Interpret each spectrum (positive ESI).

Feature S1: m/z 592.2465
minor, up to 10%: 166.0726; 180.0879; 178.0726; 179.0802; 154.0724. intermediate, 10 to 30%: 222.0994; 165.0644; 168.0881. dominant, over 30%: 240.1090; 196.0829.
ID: By mass alone: 168.0881 C6H10N5O+, 166.0726 C6H8N5O+. Retention time: 75 s.

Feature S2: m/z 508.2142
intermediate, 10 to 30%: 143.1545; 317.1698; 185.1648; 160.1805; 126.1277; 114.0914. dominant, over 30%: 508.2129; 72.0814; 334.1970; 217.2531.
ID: By mass alone: 143.1545 C8H19N2+, 126.1277 C8H16N+, 114.0914 C6H12NO+, 72.0814 C4H10N+. Retention time: 76 s.

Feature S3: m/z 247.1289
minor, up to 10%: 156.1020 [C8H14NO2+ (C2H5NO3 lost)]; 247.1288 [precursor]; 55.0549. intermediate, 10 to 30%: 184.0968 [C9H14NO3+ (CH5NO2 lost)]; 130.0500 [C5H8NO3+]; 230.1023 [C10H16NO5+ (NH3 lost)]. dominant, over 30%: 72.0814 [C4H10N+ valine immonium]; 84.0449 [C4H6NO+]; 118.0865 [C5H12NO2+].
ID: Likely gamma-glutamylvaline, CC(C)C(NC(=O)CCC(N)C(=O)O)C(=O)O (C10H18N2O5, [M+H]+). Likely class: Carboxylic acids and derivatives. Retention time: 77 s.
Possible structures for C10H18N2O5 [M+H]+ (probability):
  gamma-glutamylvaline, CC(C)C(NC(=O)CCC(N)C(=O)O)C(=O)O 71%
  2-amino-5-[[(1S)-1-carboxybutyl]amino]-5-oxopentanoic acid, CCCC(NC(=O)CCC(N)C(=O)O)C(=O)O 4%
  something else 25%

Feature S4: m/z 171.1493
minor, up to 10%: 55.0549 [C4H7+]; 55.0185 [C3H3O+]; 97.0290; 132.9788. intermediate, 10 to 30%: 83.0861 [C6H11+ (C3H8N2O lost)]; 115.0392; 125.0236. dominant, over 30%: 89.0714 [C3H9N2O+ (C6H10 lost)]; 171.1493 [precursor]; 72.0450 [C3H6NO+ (C6H13N lost)].
ID: C9H19N2O+; most likely C9H18N2O as [M+H]+. No structure assigned. Retention time: 79 s.
Possible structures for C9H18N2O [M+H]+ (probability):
  3-Cyclohexyl-1,1-dimethylurea, CN(C)C(=O)NC1CCCCC1 27%
  something else 73%

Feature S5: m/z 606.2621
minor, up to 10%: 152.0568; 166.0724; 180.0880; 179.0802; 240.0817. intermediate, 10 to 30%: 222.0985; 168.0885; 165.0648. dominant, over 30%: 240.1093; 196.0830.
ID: Tentative formulas, best first: C24H40N5O13+ 0.11. By mass alone: 168.0885 C6H10N5O+, 166.0724 C6H8N5O+. Retention time: 79 s.

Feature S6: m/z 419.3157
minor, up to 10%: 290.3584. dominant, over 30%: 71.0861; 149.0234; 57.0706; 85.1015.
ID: By mass alone: 149.0234 C8H5O3+, 85.1015 C6H13+, 71.0861 C5H11+. Often a marker: 149.0234 (phthalate); isomers are possible. Retention time: 80 s.

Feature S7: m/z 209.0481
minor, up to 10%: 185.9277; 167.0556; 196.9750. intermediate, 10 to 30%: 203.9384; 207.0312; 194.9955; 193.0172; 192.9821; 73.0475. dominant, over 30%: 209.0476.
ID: Likely siloxane background ion. A better scan would help confirm this. Retention time: 81 s.

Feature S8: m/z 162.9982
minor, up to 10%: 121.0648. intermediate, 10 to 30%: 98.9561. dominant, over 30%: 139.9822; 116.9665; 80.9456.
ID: Likely inorganic or metal-containing ion. Retention time: 83 s.

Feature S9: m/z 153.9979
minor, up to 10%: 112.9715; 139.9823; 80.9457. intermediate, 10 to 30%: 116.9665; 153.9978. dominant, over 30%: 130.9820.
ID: Likely inorganic or metal-containing ion. Retention time: 84 s.

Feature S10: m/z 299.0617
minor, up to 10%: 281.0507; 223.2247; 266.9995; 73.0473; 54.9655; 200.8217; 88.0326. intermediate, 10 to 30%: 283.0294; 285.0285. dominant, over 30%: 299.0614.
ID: Likely metal adduct ion. Retention time: 84 s.

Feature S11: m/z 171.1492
minor, up to 10%: 55.0550 [C4H7+]; 125.0234; 115.0393; 132.9786. intermediate, 10 to 30%: 83.0860 [C6H11+ (C3H8N2O lost)]. dominant, over 30%: 89.0714 [C3H9N2O+ (C6H10 lost)]; 171.1493 [precursor]; 72.0450 [C3H6NO+ (C6H13N lost)].
ID: C9H19N2O+; most likely C9H18N2O as [M+H]+. No structure assigned. Retention time: 85 s.
Possible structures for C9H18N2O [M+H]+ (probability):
  3-Cyclohexyl-1,1-dimethylurea, CN(C)C(=O)NC1CCCCC1 28%
  something else 72%

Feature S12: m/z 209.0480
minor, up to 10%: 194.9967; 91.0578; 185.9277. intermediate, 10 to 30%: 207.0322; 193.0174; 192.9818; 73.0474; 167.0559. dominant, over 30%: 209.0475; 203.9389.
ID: Likely siloxane background ion. A better scan would help confirm this. Retention time: 87 s.

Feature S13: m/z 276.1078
minor, up to 10%: 98.0605 [C5H8NO+]; 96.0448 [C5H6NO+]; 84.0449 [C4H6NO+]; 186.0761 [C8H12NO4+ (C3H6O3 lost)]; 109.0290; 97.0292. intermediate, 10 to 30%: 144.0655 [C6H10NO3+]; 126.0551 [C6H8NO2+]; 168.0655 [C8H10NO3+]. dominant, over 30%: 138.0550 [C7H8NO2+].
ID: Likely N-Acetylmuramic Acid, CC(=O)NC1C(O)OC(CO)C(O)C1OC(C)C(=O)O (C11H19NO8, [M+H-H2O]+). Likely class: Organooxygen compounds. Retention time: 87 s.
Possible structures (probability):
  N-Acetylmuramic Acid, CC(=O)NC1C(O)OC(CO)C(O)C1OC(C)C(=O)O as [M+H-H2O]+ 77%
  CC(O)=NC1C2OCC(O2)C(O)C1OC(C)C(=O)O as [M+H]+ 13%
  something else 10%

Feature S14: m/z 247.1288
minor, up to 10%: 156.1015 [C8H14NO2+ (C2H5NO3 lost)]; 247.1288 [precursor]; 55.0549; 102.0553. intermediate, 10 to 30%: 184.0968 [C9H14NO3+ (CH5NO2 lost)]; 130.0500 [C5H8NO3+]; 230.1023 [C10H16NO5+ (NH3 lost)]. dominant, over 30%: 72.0813 [C4H10N+ valine immonium]; 118.0864 [C5H12NO2+]; 84.0449 [C4H6NO+].
ID: Likely gamma-glutamylvaline, CC(C)C(NC(=O)CCC(N)C(=O)O)C(=O)O (C10H18N2O5, [M+H]+). Likely class: Carboxylic acids and derivatives. Retention time: 88 s.
Possible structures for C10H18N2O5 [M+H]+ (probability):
  gamma-glutamylvaline, CC(C)C(NC(=O)CCC(N)C(=O)O)C(=O)O 71%
  2-amino-5-[[(1S)-1-carboxybutyl]amino]-5-oxopentanoic acid, CCCC(NC(=O)CCC(N)C(=O)O)C(=O)O 4%
  something else 25%

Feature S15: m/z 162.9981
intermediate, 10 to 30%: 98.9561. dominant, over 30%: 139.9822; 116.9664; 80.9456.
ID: Likely inorganic or metal-containing ion. Retention time: 89 s.

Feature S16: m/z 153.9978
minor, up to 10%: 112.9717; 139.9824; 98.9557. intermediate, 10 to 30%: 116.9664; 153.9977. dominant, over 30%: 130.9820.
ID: Likely inorganic or metal-containing ion. Retention time: 90 s.

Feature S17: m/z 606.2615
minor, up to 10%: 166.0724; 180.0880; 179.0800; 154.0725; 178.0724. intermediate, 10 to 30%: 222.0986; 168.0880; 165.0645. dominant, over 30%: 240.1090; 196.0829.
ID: By mass alone: 168.0880 C6H10N5O+, 166.0724 C6H8N5O+. Retention time: 90 s.

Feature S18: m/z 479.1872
minor, up to 10%: 84.0449 [C4H6NO+]; 98.0605 [C5H8NO+]; 96.0449; 109.0285. intermediate, 10 to 30%: 204.0866 [C8H14NO5+]; 126.0550 [C6H8NO2+]; 186.0758 [C8H12NO4+]; 144.0656 [C6H10NO3+]. dominant, over 30%: 138.0550 [C7H8NO2+]; 168.0657 [C8H10NO3+].
ID: Likely (NAG)(NAM)-None, CC(=O)NC1C(OC2C(CO)OC(O)C(NC(C)=O)C2OC(C)C(=O)O)OC(CO)C(O)C1O or a close isomer (C19H32N2O13, [M+H-H2O]+). Likely class: Organooxygen compounds. Retention time: 91 s.
Possible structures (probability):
  (NAG)(NAM)-None, CC(=O)NC1C(OC2C(CO)OC(O)C(NC(C)=O)C2OC(C)C(=O)O)OC(CO)C(O)C1O as [M+H-H2O]+ 48%
  (NAG)(anNAM)-None, CC(=O)NC1C(OC2C3COC(O3)C(NC(C)=O)C2OC(C)C(=O)O)OC(CO)C(O)C1O as [M+H]+ 7%
  beta-MurNAc-(1->4)-GlcpNAc, CC(=O)NC1C(O)OC(CO)C(OC2OC(CO)C(O)C(OC(C)C(=O)O)C2NC(C)=O)C1O as [M+H-H2O]+ 7%
  CC(=O)NC1C(OC(=O)C(C)OC2C(O)C(CO)OC(O)C2NC(C)=O)OC(CO)C(O)C1O as [M+H-H2O]+ 3%
  something else 35%

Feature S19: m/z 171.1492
minor, up to 10%: 115.0390; 132.9789. intermediate, 10 to 30%: 83.0860 [C6H11+ (C3H8N2O lost)]; 129.1026 [C6H13N2O+ (C3H6 lost)]; 55.0550 [C4H7+]. dominant, over 30%: 89.0714 [C3H9N2O+ (C6H10 lost)]; 171.1493 [precursor]; 72.0450 [C3H6NO+ (C6H13N lost)].
ID: C9H19N2O+; most likely C9H18N2O as [M+H]+. No structure assigned. Retention time: 91 s.
Possible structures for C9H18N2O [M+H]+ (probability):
  3-Cyclohexyl-1,1-dimethylurea, CN(C)C(=O)NC1CCCCC1 28%
  something else 72%

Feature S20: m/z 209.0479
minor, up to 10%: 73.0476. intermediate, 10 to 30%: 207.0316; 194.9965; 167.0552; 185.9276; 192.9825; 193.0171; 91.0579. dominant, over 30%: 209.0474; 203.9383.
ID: Likely inorganic or metal-containing ion. A better scan would help confirm this. Retention time: 92 s.

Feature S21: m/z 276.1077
minor, up to 10%: 98.0604 [C5H8NO+]; 96.0448 [C5H6NO+]; 84.0450 [C4H6NO+]; 186.0762 [C8H12NO4+ (C3H6O3 lost)]; 109.0287; 97.0289. intermediate, 10 to 30%: 144.0655 [C6H10NO3+]; 126.0551 [C6H8NO2+]; 168.0655 [C8H10NO3+]. dominant, over 30%: 138.0550 [C7H8NO2+].
ID: Likely N-Acetylmuramic Acid, CC(=O)NC1C(O)OC(CO)C(O)C1OC(C)C(=O)O (C11H19NO8, [M+H-H2O]+). Likely class: Organooxygen compounds. Retention time: 93 s.
Possible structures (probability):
  N-Acetylmuramic Acid, CC(=O)NC1C(O)OC(CO)C(O)C1OC(C)C(=O)O as [M+H-H2O]+ 77%
  CC(O)=NC1C2OCC(O2)C(O)C1OC(C)C(=O)O as [M+H]+ 13%
  something else 10%

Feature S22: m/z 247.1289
minor, up to 10%: 247.1283 [precursor]; 156.1021 [C8H14NO2+ (C2H5NO3 lost)]; 86.0971; 132.1023. intermediate, 10 to 30%: 184.0968 [C9H14NO3+ (CH5NO2 lost)]; 130.0498 [C5H8NO3+]; 230.1011. dominant, over 30%: 72.0814 [C4H10N+ valine immonium]; 84.0449 [C4H6NO+]; 118.0865 [C5H12NO2+].
ID: Likely gamma-glutamylvaline, CC(C)C(NC(=O)CCC(N)C(=O)O)C(=O)O (C10H18N2O5, [M+H]+). Likely class: Carboxylic acids and derivatives. Retention time: 94 s.
Possible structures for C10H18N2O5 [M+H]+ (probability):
  gamma-glutamylvaline, CC(C)C(NC(=O)CCC(N)C(=O)O)C(=O)O 71%
  2-amino-5-[[(1S)-1-carboxybutyl]amino]-5-oxopentanoic acid, CCCC(NC(=O)CCC(N)C(=O)O)C(=O)O 4%
  something else 25%

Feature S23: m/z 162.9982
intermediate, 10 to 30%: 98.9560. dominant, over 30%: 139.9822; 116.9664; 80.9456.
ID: Likely inorganic or metal-containing ion. Retention time: 95 s.

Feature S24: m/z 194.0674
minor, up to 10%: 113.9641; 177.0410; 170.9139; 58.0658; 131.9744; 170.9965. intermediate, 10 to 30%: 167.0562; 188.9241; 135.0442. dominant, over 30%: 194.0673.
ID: Tentatively 6-(hydroxymethyl)-2-imino-1H-pteridin-4-ol, N=c1nc(O)c2nc(CO)cnc2[nH]1 (C7H7N5O2, [M+H]+). Retention time: 95 s.

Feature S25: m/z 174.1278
minor, up to 10%: 57.0704 [C4H9+]; 159.1039 [C11H13N+•]; 118.0652 [C8H8N+ (C4H8 lost)]; 135.9691; 117.9590; 145.0889 [C10H11N+•]; 144.0803 [C10H10N+ (C2H6 lost)]. intermediate, 10 to 30%: 132.0809 [C9H10N+ (C3H6 lost)]; 89.9639. dominant, over 30%: 174.1278 [precursor].
ID: Tentatively 2,2,4-Trimethyl-1,2-dihydroquinoline, CC1=CC(C)(C)Nc2ccccc21 (C12H15N, [M+H]+). Retention time: 95 s.
Possible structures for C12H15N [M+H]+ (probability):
  2,2,4-Trimethyl-1,2-dihydroquinoline, CC1=CC(C)(C)Nc2ccccc21 60%
  3-tert-butyl-1H-indole, CC(C)(C)c1c[nH]c2ccccc12 6%
  2-tert-butyl-3H-indole, CC(C)(C)C1=Nc2ccccc2C1 4%
  something else 30%

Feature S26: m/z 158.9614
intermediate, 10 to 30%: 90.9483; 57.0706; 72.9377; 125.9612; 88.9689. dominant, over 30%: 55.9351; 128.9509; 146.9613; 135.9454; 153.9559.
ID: Likely inorganic or metal-containing ion. Retention time: 96 s.

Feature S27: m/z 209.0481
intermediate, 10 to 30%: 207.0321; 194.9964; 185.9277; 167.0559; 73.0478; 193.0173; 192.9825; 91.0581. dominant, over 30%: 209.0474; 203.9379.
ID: Likely inorganic or metal-containing ion. A better scan would help confirm this. Retention time: 98 s.

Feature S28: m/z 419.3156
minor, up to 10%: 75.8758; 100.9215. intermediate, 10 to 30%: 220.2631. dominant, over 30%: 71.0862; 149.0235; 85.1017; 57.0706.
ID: Tentative formulas, best first: C26H43O4+ 0.77. If right, neutral C26H42O4, [M+H]+. Assuming C26H43O4+: assigned ions: 149.0235 C8H5O3+, 85.1017 C6H13+, 71.0862 C5H11+, 57.0706 C4H9+. Retention time: 98 s.

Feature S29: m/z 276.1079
minor, up to 10%: 98.0605 [C5H8NO+]; 96.0449 [C5H6NO+]; 84.0447 [C4H6NO+]; 186.0759 [C8H12NO4+ (C3H6O3 lost)]; 109.0283. intermediate, 10 to 30%: 144.0656 [C6H10NO3+]; 126.0551 [C6H8NO2+]; 168.0661 [C8H10NO3+]; 217.0903. dominant, over 30%: 138.0550 [C7H8NO2+].
ID: Likely N-Acetylmuramic Acid, CC(=O)NC1C(O)OC(CO)C(O)C1OC(C)C(=O)O (C11H19NO8, [M+H-H2O]+). Likely class: Organooxygen compounds. Retention time: 98 s.
Possible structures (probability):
  N-Acetylmuramic Acid, CC(=O)NC1C(O)OC(CO)C(O)C1OC(C)C(=O)O as [M+H-H2O]+ 77%
  CC(O)=NC1C2OCC(O2)C(O)C1OC(C)C(=O)O as [M+H]+ 13%
  something else 10%

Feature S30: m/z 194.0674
minor, up to 10%: 135.0440 [C6H5N3O+•]; 177.0408 [C7H5N4O2+ (NH3 lost)]; 188.9247; 166.0724 [C6H8N5O+ (CO lost)]; 113.9641; 122.0351 [C5H4N3O+ (C2H4N2O lost)]; 170.9141; 131.9746. intermediate, 10 to 30%: 167.0564 [C6H7N4O2+ (HCN lost)]. dominant, over 30%: 194.0672 [precursor].
ID: Tentatively 6-(hydroxymethyl)-2-imino-1H-pteridin-4-ol, N=c1nc(O)c2nc(CO)cnc2[nH]1 (C7H7N5O2, [M+H]+). Likely class: Pteridines and derivatives. Retention time: 100 s.
Possible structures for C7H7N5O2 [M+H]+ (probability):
  6-(hydroxymethyl)-2-imino-1H-pteridin-4-ol, N=c1nc(O)c2nc(CO)cnc2[nH]1 62%
  something else 38%

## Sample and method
Organism: Nostoc punctiforme PCC 73102
Mass spectrometer: Q Exactive HF
Setting: shaking flask culture
Material: cell pellet
Extract: 80% methanol
Project: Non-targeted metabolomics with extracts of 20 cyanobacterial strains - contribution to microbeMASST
